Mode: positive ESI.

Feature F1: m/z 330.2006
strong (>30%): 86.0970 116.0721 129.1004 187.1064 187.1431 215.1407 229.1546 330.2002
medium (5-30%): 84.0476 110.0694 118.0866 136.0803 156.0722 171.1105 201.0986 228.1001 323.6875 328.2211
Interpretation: Ion formula probably C15H28N3O5+. A better scan would help confirm this. tR 132 s.

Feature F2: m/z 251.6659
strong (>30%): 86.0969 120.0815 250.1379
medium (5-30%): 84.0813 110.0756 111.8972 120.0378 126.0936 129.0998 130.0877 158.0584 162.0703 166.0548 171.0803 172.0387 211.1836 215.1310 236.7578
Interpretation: No formula scored well. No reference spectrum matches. tR 132 s.

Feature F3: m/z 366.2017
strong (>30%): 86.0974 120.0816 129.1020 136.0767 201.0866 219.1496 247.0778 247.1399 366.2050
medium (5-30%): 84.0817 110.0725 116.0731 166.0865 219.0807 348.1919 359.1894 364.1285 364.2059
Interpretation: Precursor loses H2O to 348.1919. Formula candidates: C18H28N3O5+ 0.74. Top candidate: [M+H]+ of C18H27N3O5. Under C18H28N3O5+: fragment formulas: 348.1919 C18H26N3O4+, 219.1496 C13H19N2O+, 219.0807 C16H11O+, 201.0866 C8H13N2O4+, 166.0865 C9H12NO2+, 129.1020 C6H13N2O+, 120.0816 C8H10N+, 86.0974 C5H12N+, 84.0817 C5H10N+. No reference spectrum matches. tR 133 s.

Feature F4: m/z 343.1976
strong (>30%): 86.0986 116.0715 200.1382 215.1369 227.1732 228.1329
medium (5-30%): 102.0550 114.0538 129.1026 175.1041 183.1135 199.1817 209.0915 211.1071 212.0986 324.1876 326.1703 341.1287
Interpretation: Ion formula probably C15H27N4O5+. A better scan would help confirm this. tR 133 s.

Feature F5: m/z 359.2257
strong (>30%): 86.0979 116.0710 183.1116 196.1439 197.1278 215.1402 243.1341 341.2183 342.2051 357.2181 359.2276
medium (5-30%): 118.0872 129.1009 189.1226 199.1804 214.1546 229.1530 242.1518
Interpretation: Composition C16H31N4O5+; not identified further. Estimated probability 0.91. tR 134 s.
Peak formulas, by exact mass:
116.0710 C5H10NO2+
118.0872 C5H12NO2+
189.1226 C8H17N2O3+
196.1439 C10H18N3O+
197.1278 C10H17N2O2+
199.1804 C11H23N2O+
214.1546 C10H20N3O2+
215.1402 C10H19N2O3+
243.1341 C11H19N2O4+
341.2183 C16H29N4O4+
359.2276 C16H31N4O5+ precursor

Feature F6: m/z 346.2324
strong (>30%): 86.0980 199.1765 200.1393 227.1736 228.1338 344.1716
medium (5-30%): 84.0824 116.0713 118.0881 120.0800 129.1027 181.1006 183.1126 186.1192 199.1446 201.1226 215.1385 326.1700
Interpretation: Composition C16H32N3O5+; not identified further. A better scan would help confirm this. tR 134 s.

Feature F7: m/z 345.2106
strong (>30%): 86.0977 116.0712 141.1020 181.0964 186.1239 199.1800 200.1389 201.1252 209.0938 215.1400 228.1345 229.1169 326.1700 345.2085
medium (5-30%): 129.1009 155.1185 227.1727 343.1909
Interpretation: Ion C15H29N4O5+, likely [M+H]+ of C15H28N4O5; structure open. Estimated probability 0.72. tR 135 s.
Peak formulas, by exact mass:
116.0712 C5H10NO2+
141.1020 C7H13N2O+
155.1185 C8H15N2O+
181.0964 C9H13N2O2+
186.1239 C8H16N3O2+
199.1800 C11H23N2O+
200.1389 C9H18N3O2+
201.1252 C12H15N3+•
215.1400 C10H19N2O3+
228.1345 C10H18N3O3+

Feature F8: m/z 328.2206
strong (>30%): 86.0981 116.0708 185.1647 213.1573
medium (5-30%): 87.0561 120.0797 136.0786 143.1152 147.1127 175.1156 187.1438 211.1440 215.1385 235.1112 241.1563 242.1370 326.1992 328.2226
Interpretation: Ion C16H30N3O4+, likely [M+H]+ of C16H29N3O4; structure open. A better scan would help confirm this. Estimated probability 0.80. tR 135 s.
Peak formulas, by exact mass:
87.0561 C3H7N2O+
116.0708 C5H10NO2+
147.1127 C6H15N2O2+
185.1647 C10H21N2O+
187.1438 C9H19N2O2+
211.1440 C11H19N2O2+
215.1385 C10H19N2O3+
328.2226 C16H30N3O4+ precursor

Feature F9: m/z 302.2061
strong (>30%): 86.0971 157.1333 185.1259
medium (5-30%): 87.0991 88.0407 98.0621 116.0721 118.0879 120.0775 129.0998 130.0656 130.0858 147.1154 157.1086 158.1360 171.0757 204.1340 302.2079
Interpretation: Ion C14H28N3O4+, likely [M+H]+ of C14H27N3O4; structure open. A better scan would help confirm this. Estimated probability 0.93. tR 139 s.
Ranked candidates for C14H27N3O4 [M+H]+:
Ala-Leu-Val, CC(C)CC(NC(=O)C(C)N)C(=O)NC(C(=O)O)C(C)C, p=0.16
Ala-Ile-Val, CCC(C)C(NC(=O)C(C)N)C(=O)NC(C(=O)O)C(C)C, p=0.08
Ala-Val-Leu, CC(C)CC(NC(=O)C(NC(=O)C(C)N)C(C)C)C(=O)O, p=0.03
none of these, p=0.73
Peak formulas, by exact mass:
86.0971 C5H12N+
120.0775 C3H10N3O2+
130.0656 C9H8N+
130.0858 C6H12NO2+
157.1333 C8H17N2O+
171.0757 C7H11N2O3+
204.1340 C8H18N3O3+
302.2079 C14H28N3O4+ precursor

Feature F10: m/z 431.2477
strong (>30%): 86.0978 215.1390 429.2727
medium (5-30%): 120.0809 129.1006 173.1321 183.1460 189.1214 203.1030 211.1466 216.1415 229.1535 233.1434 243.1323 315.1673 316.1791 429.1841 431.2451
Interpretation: Ion formula probably C19H35N4O7+. A better scan would help confirm this. tR 141 s.

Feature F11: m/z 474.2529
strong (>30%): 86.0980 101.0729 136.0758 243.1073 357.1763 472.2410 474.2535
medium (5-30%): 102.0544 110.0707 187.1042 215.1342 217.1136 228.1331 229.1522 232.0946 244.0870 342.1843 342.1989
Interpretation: Low-mass fragments fit 110.0707 C5H8N3+, 102.0544 C4H8NO2+. Often a marker: 110.0707 (histidine immonium); isomers are possible. No formula scored well. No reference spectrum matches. tR 141 s.

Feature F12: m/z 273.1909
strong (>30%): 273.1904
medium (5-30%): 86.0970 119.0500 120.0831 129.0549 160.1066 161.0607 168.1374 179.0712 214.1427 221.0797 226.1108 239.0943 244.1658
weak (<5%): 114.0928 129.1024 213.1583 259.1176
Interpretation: Composition C12H25N4O3+; not identified further. A better scan would help confirm this. tR 142 s.

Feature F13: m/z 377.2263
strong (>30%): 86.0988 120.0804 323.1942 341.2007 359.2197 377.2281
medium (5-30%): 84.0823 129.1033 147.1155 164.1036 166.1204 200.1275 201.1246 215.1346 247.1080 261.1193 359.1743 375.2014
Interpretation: Ion formula probably C17H33N2O7+. A better scan would help confirm this. tR 142 s.

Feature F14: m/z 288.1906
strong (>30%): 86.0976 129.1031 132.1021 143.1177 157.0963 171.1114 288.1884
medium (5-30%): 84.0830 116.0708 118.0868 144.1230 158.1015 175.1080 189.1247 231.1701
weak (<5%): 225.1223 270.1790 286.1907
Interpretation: Low-mass fragments fit 132.1021 C6H14NO2+, 118.0868 C5H12NO2+, 116.0708 C5H10NO2+. No formula scored well. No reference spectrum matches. tR 142 s.

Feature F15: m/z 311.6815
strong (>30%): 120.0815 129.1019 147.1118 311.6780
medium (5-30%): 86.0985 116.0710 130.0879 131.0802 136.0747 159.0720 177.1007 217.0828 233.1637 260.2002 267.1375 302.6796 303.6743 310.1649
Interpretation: No formula scored well. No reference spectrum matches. tR 144 s.

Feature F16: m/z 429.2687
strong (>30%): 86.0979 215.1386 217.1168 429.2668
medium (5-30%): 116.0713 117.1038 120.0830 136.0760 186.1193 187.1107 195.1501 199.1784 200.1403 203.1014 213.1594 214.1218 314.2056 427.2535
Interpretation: Possibly a dimer of the ion at 215.1386. Low-mass fragments fit 136.0760 C8H10NO+, 116.0713 C5H10NO2+. Often a marker: 136.0760 (tyrosine immonium); isomers are possible. No formula scored well. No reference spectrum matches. tR 144 s.

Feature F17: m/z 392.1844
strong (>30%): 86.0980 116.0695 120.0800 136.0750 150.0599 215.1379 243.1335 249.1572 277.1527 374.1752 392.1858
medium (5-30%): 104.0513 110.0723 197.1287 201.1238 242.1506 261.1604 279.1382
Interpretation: Ion formula probably C16H30N3O6S+. Estimated probability 0.55. tR 145 s.
Ranked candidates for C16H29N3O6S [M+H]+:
Glu-Ile-Met, CCC(C)C(NC(=O)C(N)CCC(=O)O)C(=O)NC(CCSC)C(=O)O, p=0.09
Glu-Leu-Met, CSCCC(NC(=O)C(CC(C)C)NC(=O)C(N)CCC(=O)O)C(=O)O, p=0.05
Leu-Glu-Met, CSCCC(NC(=O)C(CCC(=O)O)NC(=O)C(N)CC(C)C)C(=O)O, p=0.05
none of these, p=0.81
Peak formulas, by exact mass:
120.0800 C8H10N+
136.0750 C8H10NO+
197.1287 C10H17N2O2+
201.1238 C9H17N2O3+
215.1379 C10H19N2O3+
242.1506 C11H20N3O3+
243.1335 C11H19N2O4+
261.1604 C15H21N2O2+
279.1382 C11H23N2O4S+
374.1752 C16H28N3O5S+
392.1858 C16H30N3O6S+ precursor

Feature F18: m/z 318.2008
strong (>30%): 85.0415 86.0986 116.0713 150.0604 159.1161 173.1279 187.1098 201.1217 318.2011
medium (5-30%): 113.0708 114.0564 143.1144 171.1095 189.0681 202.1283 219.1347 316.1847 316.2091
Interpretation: Ion formula probably C14H28N3O5+. A better scan would help confirm this. tR 146 s.

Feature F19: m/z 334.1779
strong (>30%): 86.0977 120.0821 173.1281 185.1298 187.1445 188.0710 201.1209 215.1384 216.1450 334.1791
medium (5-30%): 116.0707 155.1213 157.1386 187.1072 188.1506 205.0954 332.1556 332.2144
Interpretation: Low-mass fragments fit 116.0707 C5H10NO2+. No formula scored well. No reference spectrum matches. tR 146 s.

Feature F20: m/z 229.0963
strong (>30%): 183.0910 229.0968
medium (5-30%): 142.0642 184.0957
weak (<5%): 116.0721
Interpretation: [M+H]+ of C13H12N2O2; best candidate, uncertain: CC1=NC(C(=O)O)Cc2c1[nH]c1ccccc21. A better scan would help confirm this. Estimated probability 0.67. tR 147 s.
Ranked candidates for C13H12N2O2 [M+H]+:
CC1=NC(C(=O)O)Cc2c1[nH]c1ccccc21, p=0.67
none of these, p=0.33
Peak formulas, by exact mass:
142.0642 C10H8N+
183.0910 C12H11N2+
229.0968 C13H13N2O2+ precursor

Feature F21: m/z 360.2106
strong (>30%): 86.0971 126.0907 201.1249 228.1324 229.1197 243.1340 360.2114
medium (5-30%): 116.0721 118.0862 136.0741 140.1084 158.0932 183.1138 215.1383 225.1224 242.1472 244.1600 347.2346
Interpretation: Ion C16H30N3O6+, likely [M+H]+ of C16H29N3O6; structure open. Estimated probability 0.85. tR 148 s.
Peak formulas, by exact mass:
86.0971 C5H12N+
118.0862 C5H12NO2+
126.0907 C7H12NO+
158.0932 C6H12N3O2+
183.1138 C9H15N2O2+
215.1383 C10H19N2O3+
225.1224 C11H17N2O3+
229.1197 C13H15N3O+•
243.1340 C11H19N2O4+
360.2114 C16H30N3O6+ precursor

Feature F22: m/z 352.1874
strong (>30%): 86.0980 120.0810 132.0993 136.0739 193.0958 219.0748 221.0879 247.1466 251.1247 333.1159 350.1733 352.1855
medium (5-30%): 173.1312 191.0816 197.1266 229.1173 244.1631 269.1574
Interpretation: Ion formula probably C17H26N3O5+. A better scan would help confirm this. tR 148 s.

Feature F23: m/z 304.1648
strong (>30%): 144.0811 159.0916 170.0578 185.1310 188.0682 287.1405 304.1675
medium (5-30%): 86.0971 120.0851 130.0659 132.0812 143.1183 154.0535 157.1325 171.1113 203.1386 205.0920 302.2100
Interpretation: Tentatively Val-trp, CC(C)C(N)C(=O)NC(Cc1c[nH]c2ccccc12)C(=O)O or a related isomer (C16H21N3O3, [M+H]+). A better scan would help confirm this. Estimated probability 0.69. tR 149 s.
Ranked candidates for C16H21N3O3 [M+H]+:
Val-trp, CC(C)C(N)C(=O)NC(Cc1c[nH]c2ccccc12)C(=O)O, p=0.17
2-(2-aminopentanoylamino)-3-(1H-indol-3-yl)propanoic acid, CCCC(N)C(=O)NC(Cc1c[nH]c2ccccc12)C(=O)O, p=0.16
tryptophylvaline, CC(C)C(NC(=O)C(N)Cc1c[nH]c2ccccc12)C(=O)O, p=0.03
none of these, p=0.64
Peak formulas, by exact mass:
86.0971 C5H12N+
130.0659 C9H8N+
132.0812 C9H10N+
143.1183 C7H15N2O+
144.0811 C10H10N+
154.0535 C10H6N2+•
159.0916 C10H11N2+
287.1405 C16H19N2O3+
304.1675 C16H22N3O3+ precursor

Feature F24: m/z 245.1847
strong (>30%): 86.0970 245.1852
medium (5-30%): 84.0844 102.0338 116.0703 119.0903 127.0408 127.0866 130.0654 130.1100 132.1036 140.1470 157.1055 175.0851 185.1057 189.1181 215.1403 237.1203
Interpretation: Ion C12H25N2O3+, likely [M+H]+ of C12H24N2O3; structure open. Class: Carboxylic acids and derivatives. Estimated probability 0.80. tR 149 s.
Peak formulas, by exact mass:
86.0970 C5H12N+
102.0338 C7H4N+
116.0703 C5H10NO2+
127.0866 C6H11N2O+
130.0654 C9H8N+
215.1403 C10H19N2O3+
245.1852 C12H25N2O3+ precursor

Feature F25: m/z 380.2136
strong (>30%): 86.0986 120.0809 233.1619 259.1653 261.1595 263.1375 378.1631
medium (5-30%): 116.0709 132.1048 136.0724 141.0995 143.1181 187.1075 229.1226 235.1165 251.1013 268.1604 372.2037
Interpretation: Low-mass fragments fit 143.1181 C7H15N2O+, 120.0809 C8H10N+, 116.0709 C5H10NO2+. Often a marker: 120.0809 (phenylalanine immonium); isomers are possible. No formula scored well. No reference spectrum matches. tR 149 s.

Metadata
Organism: Mus musculus
Instrument: maXis
Preparation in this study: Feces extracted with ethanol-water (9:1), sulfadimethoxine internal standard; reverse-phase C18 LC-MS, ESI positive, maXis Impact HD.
Run details: treatment: high-fat diet; health: T1d, NASH driven HCC, no IgA; genotype: Iga knockout; extract: ethanol-water (9:1); time: 6 months; strain: C57Bl/6; method: reverse phase C18, ESI positive, maXis Impact HD; antibiotics: none; material: feces
Dataset: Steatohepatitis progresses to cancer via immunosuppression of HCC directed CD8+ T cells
